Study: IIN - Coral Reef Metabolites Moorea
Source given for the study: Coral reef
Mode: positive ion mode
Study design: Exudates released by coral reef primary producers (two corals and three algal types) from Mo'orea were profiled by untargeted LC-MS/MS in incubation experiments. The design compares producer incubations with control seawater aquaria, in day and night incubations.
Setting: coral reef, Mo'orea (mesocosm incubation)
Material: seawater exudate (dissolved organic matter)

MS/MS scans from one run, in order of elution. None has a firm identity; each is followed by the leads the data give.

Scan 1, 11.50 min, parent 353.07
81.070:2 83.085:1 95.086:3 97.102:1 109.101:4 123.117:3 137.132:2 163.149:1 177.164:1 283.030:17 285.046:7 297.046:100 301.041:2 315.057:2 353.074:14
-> Not annotated.

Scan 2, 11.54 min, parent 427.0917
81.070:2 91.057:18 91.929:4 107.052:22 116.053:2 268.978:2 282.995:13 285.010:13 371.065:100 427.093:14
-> No confident match or formula.

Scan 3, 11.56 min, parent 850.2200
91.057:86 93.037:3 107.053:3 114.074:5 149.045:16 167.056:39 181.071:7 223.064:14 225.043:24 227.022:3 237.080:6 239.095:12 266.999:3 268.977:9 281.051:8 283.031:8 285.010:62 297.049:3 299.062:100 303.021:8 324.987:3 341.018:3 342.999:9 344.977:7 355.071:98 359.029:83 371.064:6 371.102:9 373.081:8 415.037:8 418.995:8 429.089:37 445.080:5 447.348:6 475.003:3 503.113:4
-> Likely siloxane background ion. Estimated probability 0.95.

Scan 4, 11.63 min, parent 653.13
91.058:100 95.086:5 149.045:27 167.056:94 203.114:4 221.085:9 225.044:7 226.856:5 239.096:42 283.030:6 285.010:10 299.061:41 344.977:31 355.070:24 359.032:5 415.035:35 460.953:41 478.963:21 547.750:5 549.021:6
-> Likely siloxane background ion. Estimated probability 0.95.

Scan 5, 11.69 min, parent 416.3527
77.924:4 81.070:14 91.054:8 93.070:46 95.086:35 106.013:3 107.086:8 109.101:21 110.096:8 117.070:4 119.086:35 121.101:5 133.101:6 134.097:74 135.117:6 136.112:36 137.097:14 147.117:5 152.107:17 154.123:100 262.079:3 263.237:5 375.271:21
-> Fragments with one fitting formula: 154.123 C9H16NO+, 152.107 C9H14NO+, 137.097 C9H13O+, 136.112 C9H14N+, 135.117 C10H15+, 134.097 C9H12N+, 133.101 C10H13+, 119.086 C9H11+, 110.096 C7H12N+, 109.101 C8H13+, 107.086 C8H11+, 95.086 C7H11+, 93.070 C7H9+, 91.054 C7H7+, 81.070 C6H9+.

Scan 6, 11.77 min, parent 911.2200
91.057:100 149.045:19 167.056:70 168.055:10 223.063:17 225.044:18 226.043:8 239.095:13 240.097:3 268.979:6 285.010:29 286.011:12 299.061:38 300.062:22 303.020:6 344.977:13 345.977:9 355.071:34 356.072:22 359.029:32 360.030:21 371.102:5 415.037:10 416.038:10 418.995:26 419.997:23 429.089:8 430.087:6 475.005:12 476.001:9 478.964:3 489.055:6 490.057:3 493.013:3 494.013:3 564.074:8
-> Likely siloxane background ion. Estimated probability 0.95.

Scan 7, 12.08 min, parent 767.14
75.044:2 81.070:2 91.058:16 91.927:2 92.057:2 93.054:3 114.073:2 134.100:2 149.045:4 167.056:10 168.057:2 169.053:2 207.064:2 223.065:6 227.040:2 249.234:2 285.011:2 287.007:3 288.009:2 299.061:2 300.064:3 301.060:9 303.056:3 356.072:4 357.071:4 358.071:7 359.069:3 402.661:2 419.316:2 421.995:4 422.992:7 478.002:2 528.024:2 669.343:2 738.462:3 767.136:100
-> Fragments with one fitting formula: 93.054 C3H9O3+, 81.070 C6H9+, 75.044 C3H7O2+.

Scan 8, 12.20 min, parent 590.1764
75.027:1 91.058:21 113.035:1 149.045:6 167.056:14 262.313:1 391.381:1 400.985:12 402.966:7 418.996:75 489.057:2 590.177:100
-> Unknown.

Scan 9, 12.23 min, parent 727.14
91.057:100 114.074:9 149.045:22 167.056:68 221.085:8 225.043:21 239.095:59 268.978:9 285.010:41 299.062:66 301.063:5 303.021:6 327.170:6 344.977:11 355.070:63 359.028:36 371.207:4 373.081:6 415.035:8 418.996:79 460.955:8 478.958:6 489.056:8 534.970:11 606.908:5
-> Likely siloxane background ion. Estimated probability 0.95.

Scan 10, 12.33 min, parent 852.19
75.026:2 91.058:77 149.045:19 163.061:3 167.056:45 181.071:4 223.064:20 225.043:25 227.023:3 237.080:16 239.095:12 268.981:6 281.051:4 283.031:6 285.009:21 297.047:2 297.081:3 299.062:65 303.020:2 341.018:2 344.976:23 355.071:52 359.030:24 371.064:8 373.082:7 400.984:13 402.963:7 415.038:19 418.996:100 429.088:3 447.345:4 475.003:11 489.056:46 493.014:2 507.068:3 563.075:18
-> Likely siloxane background ion. Estimated probability 0.95.

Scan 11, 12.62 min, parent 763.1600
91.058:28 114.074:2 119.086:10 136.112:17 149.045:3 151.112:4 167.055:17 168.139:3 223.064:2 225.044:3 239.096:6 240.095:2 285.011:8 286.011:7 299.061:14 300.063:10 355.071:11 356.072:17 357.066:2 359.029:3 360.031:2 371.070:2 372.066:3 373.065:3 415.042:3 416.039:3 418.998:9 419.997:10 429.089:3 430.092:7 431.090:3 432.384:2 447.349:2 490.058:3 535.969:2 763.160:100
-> Fragments with one fitting formula: 168.139 C10H18NO+, 151.112 C10H15O+, 136.112 C9H14N+, 119.086 C9H11+.

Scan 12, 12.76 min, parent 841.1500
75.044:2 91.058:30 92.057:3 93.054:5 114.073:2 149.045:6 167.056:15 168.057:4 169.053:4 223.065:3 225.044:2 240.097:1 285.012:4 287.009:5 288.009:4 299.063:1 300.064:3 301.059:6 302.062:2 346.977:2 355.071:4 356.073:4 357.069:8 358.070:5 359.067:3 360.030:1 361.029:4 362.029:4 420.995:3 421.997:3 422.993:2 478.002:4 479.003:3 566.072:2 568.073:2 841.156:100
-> Fragments with one fitting formula: 93.054 C3H9O3+, 75.044 C3H7O2+.

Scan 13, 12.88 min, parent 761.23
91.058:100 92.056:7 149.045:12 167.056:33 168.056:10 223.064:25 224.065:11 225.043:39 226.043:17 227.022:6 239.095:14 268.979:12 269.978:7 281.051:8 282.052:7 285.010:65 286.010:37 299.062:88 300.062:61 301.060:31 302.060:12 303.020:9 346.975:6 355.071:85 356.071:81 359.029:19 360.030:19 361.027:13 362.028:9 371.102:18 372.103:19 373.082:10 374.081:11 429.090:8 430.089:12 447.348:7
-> Likely siloxane background ion. Estimated probability 0.95.

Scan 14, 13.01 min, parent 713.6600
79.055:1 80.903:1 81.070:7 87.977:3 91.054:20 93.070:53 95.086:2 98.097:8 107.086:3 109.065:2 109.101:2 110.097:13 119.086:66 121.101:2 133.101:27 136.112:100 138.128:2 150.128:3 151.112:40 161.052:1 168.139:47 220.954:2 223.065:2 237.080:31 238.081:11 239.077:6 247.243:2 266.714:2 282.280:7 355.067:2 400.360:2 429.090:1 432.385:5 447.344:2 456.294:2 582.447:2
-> Fragments with one fitting formula: 168.139 C10H18NO+, 151.112 C10H15O+, 136.112 C9H14N+, 133.101 C10H13+, 119.086 C9H11+, 110.097 C7H12N+, 98.097 C6H12N+, 93.070 C7H9+, 91.054 C7H7+, 81.070 C6H9+. Commonly read as 91.054 (benzyl or tropylium), though other structures fit.

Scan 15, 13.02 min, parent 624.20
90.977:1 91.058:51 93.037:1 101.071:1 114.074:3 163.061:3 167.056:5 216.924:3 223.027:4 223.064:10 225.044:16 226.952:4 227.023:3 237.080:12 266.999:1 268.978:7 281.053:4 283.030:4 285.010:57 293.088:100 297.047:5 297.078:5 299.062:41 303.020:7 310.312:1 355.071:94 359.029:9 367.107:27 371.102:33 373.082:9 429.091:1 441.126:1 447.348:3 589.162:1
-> Likely siloxane background ion. Estimated probability 0.95.

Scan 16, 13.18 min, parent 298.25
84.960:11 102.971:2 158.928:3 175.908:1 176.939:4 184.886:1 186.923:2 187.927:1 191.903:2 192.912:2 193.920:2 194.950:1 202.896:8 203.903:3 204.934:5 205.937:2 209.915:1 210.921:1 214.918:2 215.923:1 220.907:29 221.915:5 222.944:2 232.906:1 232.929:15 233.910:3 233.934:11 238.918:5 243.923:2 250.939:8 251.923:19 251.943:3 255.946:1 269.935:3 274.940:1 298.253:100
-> Likely inorganic or metal-containing ion. Estimated probability 0.80.

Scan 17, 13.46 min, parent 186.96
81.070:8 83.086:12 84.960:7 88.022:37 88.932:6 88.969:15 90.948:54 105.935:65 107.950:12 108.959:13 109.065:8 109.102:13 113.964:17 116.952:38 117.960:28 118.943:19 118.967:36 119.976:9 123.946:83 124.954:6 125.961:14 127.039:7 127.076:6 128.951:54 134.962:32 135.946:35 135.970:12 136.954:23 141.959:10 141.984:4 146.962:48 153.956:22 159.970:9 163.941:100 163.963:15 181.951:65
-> Likely inorganic or metal-containing ion. Estimated probability 0.80.
